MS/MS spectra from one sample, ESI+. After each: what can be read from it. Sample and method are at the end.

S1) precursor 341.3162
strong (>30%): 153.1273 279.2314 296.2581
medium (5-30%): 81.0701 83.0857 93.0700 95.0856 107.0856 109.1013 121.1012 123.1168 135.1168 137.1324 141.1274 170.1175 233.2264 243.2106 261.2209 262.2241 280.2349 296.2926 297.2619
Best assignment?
Ranked ion formulas (unconfirmed): C20H41N2O2+ (66% of fragment height). Mass differences fit C2H7N to 296.2581. Fragments with one fitting formula: 170.1175 C9H16NO2+, 153.1273 C10H17O+, 141.1274 C9H17O+, 137.1324 C10H17+, 135.1168 C10H15+, 123.1168 C9H15+, 121.1012 C9H13+, 109.1013 C8H13+, 107.0856 C8H11+, 95.0856 C7H11+, 93.0700 C7H9+, 83.0857 C6H11+, 81.0701 C6H9+. tR 618 s.

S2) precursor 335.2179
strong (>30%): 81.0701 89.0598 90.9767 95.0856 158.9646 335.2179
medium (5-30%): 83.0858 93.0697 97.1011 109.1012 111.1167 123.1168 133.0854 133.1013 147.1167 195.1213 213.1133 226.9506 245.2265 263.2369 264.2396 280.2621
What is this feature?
Tentative composition C18H32NaO4+. A better scan would help confirm this. tR 619 s.
Assigned peaks: m/z 81.0701 C6H9+ | m/z 83.0858 C6H11+ | m/z 93.0697 C7H9+ | m/z 95.0856 C7H11+ | m/z 97.1011 C7H13+ | m/z 109.1012 C8H13+ | m/z 111.1167 C8H15+ | m/z 123.1168 C9H15+ | m/z 133.1013 C10H13+ | m/z 147.1167 C11H15+ | m/z 335.2179 precursor

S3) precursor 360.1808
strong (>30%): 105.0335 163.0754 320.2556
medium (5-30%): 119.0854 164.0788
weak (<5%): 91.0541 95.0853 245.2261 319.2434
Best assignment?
[M+NH4]+ of C20H22O5; best candidate, uncertain: Di(propylene glycol) dibenzoate, CC(COCC(C)OC(=O)c1ccccc1)OC(=O)c1ccccc1. Class: Benzene and substituted derivatives. tR 628 s.
Assigned peaks: m/z 91.0541 C7H7+ | m/z 95.0853 C7H11+ | m/z 105.0335 C7H5O+ | m/z 119.0854 C9H11+ | m/z 163.0754 C10H11O2+
Ranked candidates for C20H22O5 [M+NH4]+: Di(propylene glycol) dibenzoate, CC(COCC(C)OC(=O)c1ccccc1)OC(=O)c1ccccc1, p=0.60 | 2-(2-benzoyloxypropoxy)propyl benzoate, CC(COC(=O)c1ccccc1)OCC(C)OC(=O)c1ccccc1, p=0.14 | 2-(1-benzoyloxypropan-2-yloxy)propyl benzoate, CC(COC(=O)c1ccccc1)OC(C)COC(=O)c1ccccc1, p=0.06 | 3-(3-benzoyloxypropoxy)propyl benzoate, O=C(OCCCOCCCOC(=O)c1ccccc1)c1ccccc1, p=0.04 | not listed, p=0.16

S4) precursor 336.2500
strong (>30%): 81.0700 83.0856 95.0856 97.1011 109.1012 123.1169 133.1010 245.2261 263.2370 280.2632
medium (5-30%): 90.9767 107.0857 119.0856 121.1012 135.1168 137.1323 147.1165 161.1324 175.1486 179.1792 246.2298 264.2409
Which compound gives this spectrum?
Tentative composition C18H35NNaO3+. A better scan would help confirm this. tR 625 s.
Assigned peaks: m/z 81.0700 C6H9+ | m/z 83.0856 C6H11+ | m/z 95.0856 C7H11+ | m/z 97.1011 C7H13+ | m/z 107.0857 C8H11+ | m/z 109.1012 C8H13+ | m/z 119.0856 C9H11+ | m/z 121.1012 C9H13+ | m/z 123.1169 C9H15+ | m/z 133.1010 C10H13+ | m/z 135.1168 C10H15+ | m/z 137.1323 C10H17+ | m/z 147.1165 C11H15+ | m/z 161.1324 C12H17+ | m/z 175.1486 C13H19+ | m/z 179.1792 C13H23+ | m/z 245.2261 C18H29+ (loss of H6NNaO3) | m/z 263.2370 C18H31O+ (loss of H4NNaO2)

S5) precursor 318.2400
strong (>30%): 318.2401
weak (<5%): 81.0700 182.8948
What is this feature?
Composition C18H33NNaO2+; not identified further. Another ion of the same compound would help confirm this. tR 627 s.

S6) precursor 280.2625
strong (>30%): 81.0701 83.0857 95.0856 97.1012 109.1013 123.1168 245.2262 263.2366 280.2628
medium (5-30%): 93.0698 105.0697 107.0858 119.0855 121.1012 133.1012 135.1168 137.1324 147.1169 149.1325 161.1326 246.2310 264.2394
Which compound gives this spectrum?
Likely the lipid FA 18:2 amide (C18H33NO, [M+H]+). tR 624 s.
Assigned peaks: m/z 81.0701 C6H9+ | m/z 83.0857 C6H11+ | m/z 93.0698 C7H9+ | m/z 95.0856 C7H11+ | m/z 97.1012 C7H13+ | m/z 105.0697 C8H9+ | m/z 107.0858 C8H11+ | m/z 109.1013 C8H13+ | m/z 119.0855 C9H11+ | m/z 121.1012 C9H13+ | m/z 123.1168 C9H15+ | m/z 133.1012 C10H13+ | m/z 135.1168 C10H15+ | m/z 137.1324 C10H17+ | m/z 147.1169 C11H15+ | m/z 149.1325 C11H17+ | m/z 245.2262 C18H29+ (loss of H2O + NH3) | m/z 263.2366 C18H31O+ (loss of NH3) | m/z 280.2628 precursor

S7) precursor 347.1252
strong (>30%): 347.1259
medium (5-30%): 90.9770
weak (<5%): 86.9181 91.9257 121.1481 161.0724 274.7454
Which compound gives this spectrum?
Composition C20H20NaO4+; not identified further. Another ion of the same compound would help confirm this. tR 614 s.

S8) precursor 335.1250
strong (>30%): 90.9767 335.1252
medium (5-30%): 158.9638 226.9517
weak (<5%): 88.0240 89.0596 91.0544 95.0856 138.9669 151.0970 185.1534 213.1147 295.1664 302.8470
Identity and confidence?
Composition C19H20NaO4+; not identified further. Another ion of the same compound would help confirm this. tR 631 s.

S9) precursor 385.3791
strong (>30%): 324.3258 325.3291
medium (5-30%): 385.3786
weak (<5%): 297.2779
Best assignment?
Ion C23H49N2O2+, likely [M+H]+ of C23H48N2O2; structure open. tR 625 s.
Assigned peaks: m/z 324.3258 C21H42NO+ (loss of C2H7NO) | m/z 385.3786 precursor
Ranked candidates for C23H48N2O2 [M+H]+: N,N-dimethyl-3-(octadecanoylamino)propan-1-amine oxide, CCCCCCCCCCCCCCCCCC(=O)NCCC[N+](C)(C)[O-], p=0.49 | not listed, p=0.51

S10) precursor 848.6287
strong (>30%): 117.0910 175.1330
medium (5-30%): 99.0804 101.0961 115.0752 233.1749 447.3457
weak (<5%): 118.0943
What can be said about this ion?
[M+NH4]+ of C42H86O15, probably CC(O)COC(C)COC(C)COC(C)COC(C)COC(C)COC(C)COC(C)COC(C)COC(C)COC(C)COC(C)COC(C)COC(C)CO. Class: Organooxygen compounds. tR 615 s.
Assigned peaks: m/z 99.0804 C6H11O+ | m/z 101.0961 C6H13O+ | m/z 115.0752 C6H11O2+ | m/z 117.0910 C6H13O2+ | m/z 175.1330 C9H19O3+ | m/z 233.1749 C12H25O4+ | m/z 447.3457 C28H47O4+
Ranked candidates for C42H86O15 [M+NH4]+: CC(O)COC(C)COC(C)COC(C)COC(C)COC(C)COC(C)COC(C)COC(C)COC(C)COC(C)COC(C)COC(C)COC(C)CO, p=0.78 | not listed, p=0.22

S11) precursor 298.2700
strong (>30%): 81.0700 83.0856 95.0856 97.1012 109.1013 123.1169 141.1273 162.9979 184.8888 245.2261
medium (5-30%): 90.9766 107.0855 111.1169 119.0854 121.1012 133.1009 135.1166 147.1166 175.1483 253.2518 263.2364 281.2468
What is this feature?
Fragments with one fitting formula: 97.1012 C7H13+, 95.0856 C7H11+, 83.0856 C6H11+, 81.0700 C6H9+. tR 629 s.

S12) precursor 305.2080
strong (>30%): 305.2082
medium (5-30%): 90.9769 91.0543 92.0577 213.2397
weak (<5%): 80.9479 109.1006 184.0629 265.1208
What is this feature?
Tentative composition C17H30NaO3+. Another ion of the same compound would help confirm this. tR 619 s.

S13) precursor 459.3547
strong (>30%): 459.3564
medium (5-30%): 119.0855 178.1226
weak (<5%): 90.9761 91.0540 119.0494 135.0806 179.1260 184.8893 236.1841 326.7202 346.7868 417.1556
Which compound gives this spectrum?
Fragments with one fitting formula: 135.0806 C9H11O+, 119.0855 C9H11+, 91.0540 C7H7+. tR 618 s.

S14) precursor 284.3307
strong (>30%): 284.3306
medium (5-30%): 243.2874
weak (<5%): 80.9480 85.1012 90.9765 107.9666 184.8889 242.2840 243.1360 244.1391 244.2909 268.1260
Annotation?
Mass differences fit C3H6 to 242.2840. Fragments with one fitting formula: 85.1012 C6H13+. tR 622 s.

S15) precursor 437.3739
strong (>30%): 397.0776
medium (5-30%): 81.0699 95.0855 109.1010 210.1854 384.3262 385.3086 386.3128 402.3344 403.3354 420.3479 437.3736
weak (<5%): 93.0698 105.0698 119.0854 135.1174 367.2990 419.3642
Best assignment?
Fragments with one fitting formula: 109.1010 C8H13+, 95.0855 C7H11+, 81.0699 C6H9+. tR 618 s.

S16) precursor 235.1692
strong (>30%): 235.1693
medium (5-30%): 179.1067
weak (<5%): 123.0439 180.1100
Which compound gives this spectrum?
[M+H]+ of C15H22O2, probably 3,5-Ditert-butyl-4-hydroxybenzaldehyde, CC(C)(C)c1cc(C=O)cc(C(C)(C)C)c1O. tR 618 s.
Assigned peaks: m/z 123.0439 C7H7O2+ | m/z 179.1067 C11H15O2+ (piece *c1cc(C=O)cc(C(C)(C)C)c1O) | m/z 235.1693 precursor
Ranked candidates for C15H22O2 [M+H]+: 3,5-Ditert-butyl-4-hydroxybenzaldehyde, CC(C)(C)c1cc(C=O)cc(C(C)(C)C)c1O, p=0.82 | 3,5-Di-tert-butylsalicylaldehyde, CC(C)(C)c1cc(C=O)c(O)c(C(C)(C)C)c1, p=0.05 | not listed, p=0.13

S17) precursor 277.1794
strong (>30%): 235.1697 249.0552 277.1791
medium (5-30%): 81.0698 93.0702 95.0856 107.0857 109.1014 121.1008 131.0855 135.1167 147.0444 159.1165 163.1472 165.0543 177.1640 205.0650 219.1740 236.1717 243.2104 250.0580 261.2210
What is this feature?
Tentative composition C17H25O3+. tR 627 s.
Assigned peaks: m/z 81.0698 C6H9+ | m/z 93.0702 C7H9+ | m/z 95.0856 C7H11+ | m/z 107.0857 C8H11+ | m/z 109.1014 C8H13+ | m/z 121.1008 C9H13+ | m/z 131.0855 C10H11+ | m/z 135.1167 C10H15+ | m/z 147.0444 C9H7O2+ | m/z 159.1165 C12H15+ | m/z 163.1472 C12H19+ | m/z 165.0543 C9H9O3+ | m/z 177.1640 C13H21+ | m/z 219.1740 C15H23O+ (loss of C2H2O2) | m/z 235.1697 C15H23O2+ (loss of C2H2O) | m/z 277.1791 precursor
Ranked candidates for C17H24O3 [M+H]+: Onchidal, C=C1CCCC(C)(C)C1CC=C(C=O)C=COC(C)=O, p=0.14 | C=CCC(C(=O)O)C(=O)C=CC1C(C)=CCCC1(C)C, p=0.04 | not listed, p=0.82

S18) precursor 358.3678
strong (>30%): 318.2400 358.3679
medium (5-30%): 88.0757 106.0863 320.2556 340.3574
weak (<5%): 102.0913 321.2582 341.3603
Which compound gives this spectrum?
Ion C22H48NO2+, likely [M+NH4]+ of C22H44O2; structure open. tR 623 s.

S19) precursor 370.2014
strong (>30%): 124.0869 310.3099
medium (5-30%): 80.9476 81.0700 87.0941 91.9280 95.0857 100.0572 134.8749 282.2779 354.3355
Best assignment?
Tentative composition C22H28NO4+. A better scan would help confirm this. Some main peaks are unassigned, so the spectrum may be mixed. tR 615 s.

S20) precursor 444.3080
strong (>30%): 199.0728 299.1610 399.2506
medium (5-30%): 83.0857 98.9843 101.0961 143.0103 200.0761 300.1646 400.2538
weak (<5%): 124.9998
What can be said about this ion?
Ion C20H47NO7P+, likely [M+NH4]+ of C20H43O7P; structure open. tR 625 s.
Assigned peaks: m/z 83.0857 C6H11+ | m/z 98.9843 H4O4P+ | m/z 101.0961 C6H13O+ | m/z 124.9998 C2H6O4P+ | m/z 143.0103 C2H8O5P+ | m/z 199.0728 C6H16O5P+ | m/z 299.1610 C12H28O6P+ | m/z 399.2506 C18H40O7P+ (loss of C2H7N)
Ranked candidates for C20H43O7P [M+NH4]+: CCCCCCOCCOP(=O)(OCCOCCCC)OCCOCCCC (in silico), p=0.10 | not listed, p=0.90

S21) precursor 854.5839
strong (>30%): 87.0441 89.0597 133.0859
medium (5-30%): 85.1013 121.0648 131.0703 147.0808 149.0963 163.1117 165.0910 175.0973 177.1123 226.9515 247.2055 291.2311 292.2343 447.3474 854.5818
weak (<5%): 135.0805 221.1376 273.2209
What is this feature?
[M+NH4]+ of C43H80O15; a weak lead is CCCCCCCCCc1ccc(OCCOCCOCCOCCOCCOCCOCCOCCOCCOCCOCCOCCOCCOCCO)cc1 or something close to it. tR 633 s.
Assigned peaks: m/z 85.1013 C6H13+ | m/z 87.0441 C4H7O2+ | m/z 89.0597 C4H9O2+ | m/z 121.0648 C8H9O+ | m/z 131.0703 C6H11O3+ | m/z 133.0859 C6H13O3+ | m/z 135.0805 C9H11O+ | m/z 147.0808 C10H11O+ | m/z 149.0963 C10H13O+ | m/z 163.1117 C11H15O+ | m/z 165.0910 C10H13O2+ | m/z 175.0973 C8H15O4+ | m/z 177.1123 C8H17O4+ | m/z 247.2055 C17H27O+ | m/z 273.2209 C19H29O+ | m/z 291.2311 C19H31O2+ | m/z 447.3474 C28H47O4+ | m/z 854.5818 precursor
Ranked candidates for C43H80O15 [M+NH4]+: CCCCCCCCCc1ccc(OCCOCCOCCOCCOCCOCCOCCOCCOCCOCCOCCOCCOCCOCCO)cc1, p=0.33 | CCC(C)CCC(CC)c1ccc(OCCOCCOCCOCCOCCOCCOCCOCCOCCOCCOCCOCCOCCOCCO)cc1, p=0.06 | CCCCCCC(C)(C)c1ccc(OCCOCCOCCOCCOCCOCCOCCOCCOCCOCCOCCOCCOCCOCCO)cc1, p=0.04 | not listed, p=0.57

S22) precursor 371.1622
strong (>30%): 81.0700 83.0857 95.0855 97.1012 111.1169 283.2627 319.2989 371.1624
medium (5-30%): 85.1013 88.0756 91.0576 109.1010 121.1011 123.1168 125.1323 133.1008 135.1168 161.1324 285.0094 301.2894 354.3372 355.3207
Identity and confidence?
Fragments with one fitting formula: 161.1324 C12H17+, 135.1168 C10H15+, 133.1008 C10H13+, 125.1323 C9H17+, 123.1168 C9H15+, 121.1011 C9H13+, 111.1169 C8H15+, 109.1010 C8H13+, 97.1012 C7H13+, 95.0855 C7H11+, 88.0756 C4H10NO+, 85.1013 C6H13+, 83.0857 C6H11+, 81.0700 C6H9+. tR 629 s.

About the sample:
Instrument: Q Exactive
This injection: method: positive mode; run type: blank
Title: Marine DOM Hawaii K-Bay Survey
